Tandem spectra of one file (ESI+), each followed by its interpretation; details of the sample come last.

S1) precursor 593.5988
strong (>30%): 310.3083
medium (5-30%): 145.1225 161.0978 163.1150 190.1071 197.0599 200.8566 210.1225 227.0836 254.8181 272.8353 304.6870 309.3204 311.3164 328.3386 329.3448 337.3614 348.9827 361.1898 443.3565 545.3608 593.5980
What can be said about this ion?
Best ion formula, uncertain: C38H77N2O2+. Much of the strong signal is not assigned to this ion. Retention time: 10.6 min.

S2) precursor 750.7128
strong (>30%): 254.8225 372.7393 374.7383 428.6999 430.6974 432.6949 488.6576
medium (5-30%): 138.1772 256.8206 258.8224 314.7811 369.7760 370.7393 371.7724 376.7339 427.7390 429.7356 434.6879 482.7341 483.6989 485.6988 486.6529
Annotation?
Best ion formula, uncertain: C51H92NO2+. Much of the strong signal is not assigned to this ion. Retention time: 11.0 min.

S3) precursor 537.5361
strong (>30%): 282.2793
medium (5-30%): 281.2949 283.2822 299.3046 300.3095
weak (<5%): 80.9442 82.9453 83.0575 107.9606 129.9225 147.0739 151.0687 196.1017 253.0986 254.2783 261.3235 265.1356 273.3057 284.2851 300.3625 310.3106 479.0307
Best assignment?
C34H69N2O2+; most likely C34H68N2O2 as [M+H]+. No structure assigned. A better scan would help confirm this. Retention time: 12.3 min.
Annotated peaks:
- 299.3046 = C18H39N2O+
- 282.2793 = C18H36NO+
- 281.2949 = C18H37N2+
Structure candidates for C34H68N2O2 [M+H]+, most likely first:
- N-[2-(hexadecanoylamino)ethyl]hexadecanamide, CCCCCCCCCCCCCCCC(=O)NCCNC(=O)CCCCCCCCCCCCCCC 0.27
- 2-hexyl-N-[2-(2-hexyldecanoylamino)ethyl]decanamide, CCCCCCCCC(CCCCCC)C(=O)NCCNC(=O)C(CCCCCC)CCCCCCCC 0.03
- none of these 0.70

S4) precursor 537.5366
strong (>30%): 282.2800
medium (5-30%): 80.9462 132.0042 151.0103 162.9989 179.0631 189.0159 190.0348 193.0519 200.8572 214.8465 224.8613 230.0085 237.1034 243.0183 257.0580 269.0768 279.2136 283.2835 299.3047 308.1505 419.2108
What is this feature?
Best ion formula, uncertain: C34H69N2O2+. The call may need more than this one scan. Much of the strong signal is not assigned to this ion. Retention time: 12.5 min.

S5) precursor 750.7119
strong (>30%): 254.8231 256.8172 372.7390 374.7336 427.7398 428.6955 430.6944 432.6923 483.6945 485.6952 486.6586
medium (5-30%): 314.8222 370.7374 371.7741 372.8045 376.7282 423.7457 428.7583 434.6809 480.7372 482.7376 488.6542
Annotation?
Best ion formula, uncertain: C51H92NO2+. Much of the strong signal is not assigned to this ion. Retention time: 11.4 min.

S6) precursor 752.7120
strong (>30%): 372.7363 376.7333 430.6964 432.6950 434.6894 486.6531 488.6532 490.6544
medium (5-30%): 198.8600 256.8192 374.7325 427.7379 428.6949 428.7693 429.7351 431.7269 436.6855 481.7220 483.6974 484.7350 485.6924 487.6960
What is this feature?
Best ion formula, uncertain: C47H94NO5+. Retention time: 10.6 min.

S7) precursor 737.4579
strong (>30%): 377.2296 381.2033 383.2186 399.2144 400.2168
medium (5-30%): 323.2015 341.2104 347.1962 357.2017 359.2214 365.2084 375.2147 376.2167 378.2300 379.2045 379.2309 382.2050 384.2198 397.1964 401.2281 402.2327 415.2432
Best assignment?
Ranked ion formulas (unconfirmed): C37H70O12P+ (score 0.09, explains 100%). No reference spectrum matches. Retention time: 5.4 min.

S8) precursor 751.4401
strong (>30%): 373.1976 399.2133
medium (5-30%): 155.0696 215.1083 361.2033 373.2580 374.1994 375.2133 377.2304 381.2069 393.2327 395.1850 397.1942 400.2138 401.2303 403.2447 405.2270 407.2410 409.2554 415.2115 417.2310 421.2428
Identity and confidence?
Ranked ion formulas (unconfirmed): C37H68O13P+ (score 0.15, explains 100%). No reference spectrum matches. Retention time: 4.9 min.

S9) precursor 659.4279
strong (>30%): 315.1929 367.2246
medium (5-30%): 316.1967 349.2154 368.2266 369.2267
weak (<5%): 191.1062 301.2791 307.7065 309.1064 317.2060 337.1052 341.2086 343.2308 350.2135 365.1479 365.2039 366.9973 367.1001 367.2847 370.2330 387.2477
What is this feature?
Best ion formula, uncertain: C40H60NaO6+. A better scan would help confirm this. Retention time: 6.4 min.

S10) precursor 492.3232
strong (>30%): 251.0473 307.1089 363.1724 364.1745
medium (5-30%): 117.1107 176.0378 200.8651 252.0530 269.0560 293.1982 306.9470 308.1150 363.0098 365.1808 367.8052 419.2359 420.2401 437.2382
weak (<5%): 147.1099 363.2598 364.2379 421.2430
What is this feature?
Tentatively bis(2,4-ditert-butylphenyl) hydrogen phosphate, CC(C)(C)c1ccc(OP(=O)(O)Oc2ccc(C(C)(C)C)cc2C(C)(C)C)c(C(C)(C)C)c1 (C28H43O4P, [M+NH4]+). Class: Organic phosphoric acids and derivatives. Retention time: 8.2 min.
Annotated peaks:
- 419.2359 = C24H36O4P+
- 363.1724 = C20H28O4P+
- 307.1089 = C16H20O4P+
Structure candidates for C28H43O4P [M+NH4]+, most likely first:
- bis(2,4-ditert-butylphenyl) hydrogen phosphate, CC(C)(C)c1ccc(OP(=O)(O)Oc2ccc(C(C)(C)C)cc2C(C)(C)C)c(C(C)(C)C)c1 0.59
- bis(2,6-ditert-butylphenyl) hydrogen phosphate, CC(C)(C)c1cccc(C(C)(C)C)c1OP(=O)(O)Oc1c(C(C)(C)C)cccc1C(C)(C)C 0.04
- bis(3,5-ditert-butylphenyl) hydrogen phosphate, CC(C)(C)c1cc(OP(=O)(O)Oc2cc(C(C)(C)C)cc(C(C)(C)C)c2)cc(C(C)(C)C)c1 0.03
- none of these 0.34

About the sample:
Sample origin: Porites
MS platform: maXis
Study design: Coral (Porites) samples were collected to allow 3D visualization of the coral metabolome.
Sample: material: coral tissue
Project: 3D Coral Metabolomics
